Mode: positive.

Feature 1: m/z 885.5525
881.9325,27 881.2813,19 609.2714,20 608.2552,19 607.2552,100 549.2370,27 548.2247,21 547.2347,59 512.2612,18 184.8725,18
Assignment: C55H73N4O6+; most likely C55H72N4O6 as [M+H]+. No structure assigned. A better scan would help confirm this. Estimated probability 0.73. RT 9.2 min.
Assigned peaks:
  609.2714 C35H37N4O6+
  607.2552 C35H35N4O6+
  549.2370 C34H33N2O5+
  547.2347 C33H31N4O4+
  512.2612 C36H34NO2+
Possible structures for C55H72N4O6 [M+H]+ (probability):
  Pheophytin-b, C=Cc1c(C)c2cc3nc(c4c5[nH]c(cc6nc(cc1[nH]2)C(C=O)=C6CC)c(C)c5C(=O)C4C(=O)OC)C(CCC(=O)OCC=C(C)CCCC(C)CCCC(C)CCCC(C)C)C3C: 0.15
  C=CC1=C(C)c2cc3[nH]c(c4c5nc(cc6[nH]c(cc1n2)c(C=O)c6CC)C(C)=C5C(=O)C4C(=O)OC)C(CCC(=O)OCC=C(C)CCCC(C)CCCC(C)CCCC(C)C)C3C: 0.05
  something else: 0.80

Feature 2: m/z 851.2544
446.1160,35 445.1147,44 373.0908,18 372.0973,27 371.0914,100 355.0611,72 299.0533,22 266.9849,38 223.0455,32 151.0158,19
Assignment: Tentative composition C44H44NaO16+. Estimated probability 0.58. RT 9.3 min.
Assigned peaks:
  371.0914 C23H15O5+
  299.0533 C14H12NaO6+
  223.0455 C7H11O8+

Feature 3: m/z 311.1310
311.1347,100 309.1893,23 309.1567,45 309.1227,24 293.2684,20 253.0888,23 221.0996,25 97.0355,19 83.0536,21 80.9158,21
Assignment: Unknown. RT 9.4 min.

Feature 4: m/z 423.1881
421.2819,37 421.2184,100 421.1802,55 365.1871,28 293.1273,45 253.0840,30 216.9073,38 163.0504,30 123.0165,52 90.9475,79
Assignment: Unassigned. RT 10.2 min.

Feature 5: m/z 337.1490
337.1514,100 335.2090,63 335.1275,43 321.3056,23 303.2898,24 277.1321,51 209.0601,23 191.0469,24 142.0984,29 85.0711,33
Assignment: No confident match or formula. RT 10.2 min.

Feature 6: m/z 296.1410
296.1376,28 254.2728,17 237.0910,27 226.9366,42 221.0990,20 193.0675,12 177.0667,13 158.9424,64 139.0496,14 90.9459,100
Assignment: Tentative composition C17H18N3O2+. RT 10.5 min.

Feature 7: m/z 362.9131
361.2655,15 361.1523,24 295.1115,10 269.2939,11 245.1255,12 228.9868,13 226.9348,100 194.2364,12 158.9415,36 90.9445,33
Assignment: Tentative composition C12H5BrNaO7+. RT 10.5 min.

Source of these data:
Instrument: maXis
Study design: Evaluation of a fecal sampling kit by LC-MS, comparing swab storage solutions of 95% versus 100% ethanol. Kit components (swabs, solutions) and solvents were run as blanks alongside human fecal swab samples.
Run type: blank
Study: 20200205 FecalKit LCMS Evaluation
